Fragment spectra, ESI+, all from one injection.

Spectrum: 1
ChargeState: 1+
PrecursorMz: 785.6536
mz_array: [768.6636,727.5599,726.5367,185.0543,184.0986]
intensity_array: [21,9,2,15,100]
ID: Best ion formula, uncertain: C45H90N2O6P+. It comes off at 21.9 min.

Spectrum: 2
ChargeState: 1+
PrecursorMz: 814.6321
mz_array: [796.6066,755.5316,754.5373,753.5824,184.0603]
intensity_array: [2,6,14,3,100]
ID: Best ion formula, uncertain: C46H89NO8P+. This scan alone may not settle the call. It comes off at 21.9 min.
Peak formulas, by exact mass: 184.0603 = C8H10NO4+

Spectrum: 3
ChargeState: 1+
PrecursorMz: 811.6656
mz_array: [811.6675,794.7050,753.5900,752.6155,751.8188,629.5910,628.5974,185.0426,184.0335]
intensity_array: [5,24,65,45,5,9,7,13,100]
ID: Best ion formula, uncertain: C47H92N2O6P+. This scan alone may not settle the call. Much of the strong signal is not assigned to this ion. It comes off at 22.0 min.

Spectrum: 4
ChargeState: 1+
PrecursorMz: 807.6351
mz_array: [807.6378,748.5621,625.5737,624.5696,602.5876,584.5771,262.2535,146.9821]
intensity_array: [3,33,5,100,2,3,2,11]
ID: Tentatively the lipid SM 40:2;O2 (C45H89N2O6P, [M+Na]+). It comes off at 22.1 min.
Peak formulas, by exact mass: 146.9821 = C2H5NaO4P+; 624.5696 = C40H75NNaO2+ (C5H14NO4P lost); 748.5621 = C42H80NNaO6P+ (C3H9N lost); 807.6378 = precursor

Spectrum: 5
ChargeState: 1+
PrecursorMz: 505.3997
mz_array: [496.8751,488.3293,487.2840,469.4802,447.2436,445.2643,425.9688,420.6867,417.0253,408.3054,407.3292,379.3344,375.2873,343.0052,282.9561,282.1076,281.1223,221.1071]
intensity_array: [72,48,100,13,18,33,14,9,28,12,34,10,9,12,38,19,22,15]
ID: Best ion formula, uncertain: C30H53N2O4+. This scan alone may not settle the call. Much of the strong signal is not assigned to this ion. It comes off at 22.2 min.

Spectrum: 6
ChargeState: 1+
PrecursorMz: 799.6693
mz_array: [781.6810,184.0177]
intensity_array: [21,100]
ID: Best ion formula, uncertain: C46H92N2O6P+. This scan alone may not settle the call. It comes off at 22.5 min.

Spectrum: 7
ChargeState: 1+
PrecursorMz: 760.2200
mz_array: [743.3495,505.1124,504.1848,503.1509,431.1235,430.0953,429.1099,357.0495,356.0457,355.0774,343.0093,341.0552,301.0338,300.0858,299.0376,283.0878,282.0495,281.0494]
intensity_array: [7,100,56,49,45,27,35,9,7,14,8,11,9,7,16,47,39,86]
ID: Reads as siloxane background ion. This scan alone may not settle the call. It comes off at 22.7 min.

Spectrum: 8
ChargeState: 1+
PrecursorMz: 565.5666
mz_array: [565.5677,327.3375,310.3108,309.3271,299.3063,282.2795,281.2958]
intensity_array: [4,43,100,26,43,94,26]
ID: Likely N-[2-(hexadecanoylamino)ethyl]octadecanamide, CCCCCCCCCCCCCCCCCC(=O)NCCNC(=O)CCCCCCCCCCCCCCC or a close isomer (C36H72N2O2, [M+H]+). It comes off at 22.7 min.
Structure candidates for C36H72N2O2 [M+H]+, most likely first: N-[2-(hexadecanoylamino)ethyl]octadecanamide, CCCCCCCCCCCCCCCCCC(=O)NCCNC(=O)CCCCCCCCCCCCCCC 73%; not listed 27%
Peak formulas, by exact mass: 281.2958 = C18H37N2+; 282.2795 = C18H36NO+; 299.3063 = C18H39N2O+; 309.3271 = C20H41N2+; 310.3108 = C20H40NO+; 327.3375 = C20H43N2O+; 565.5677 = precursor

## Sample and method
Organism or sample type: Homo sapiens
MS platform: LTQ Velos ETD
Material: cerebrospinal fluid
Clinical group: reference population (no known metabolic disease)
Method: lipidomics LC-MS/MS positive mode
Project: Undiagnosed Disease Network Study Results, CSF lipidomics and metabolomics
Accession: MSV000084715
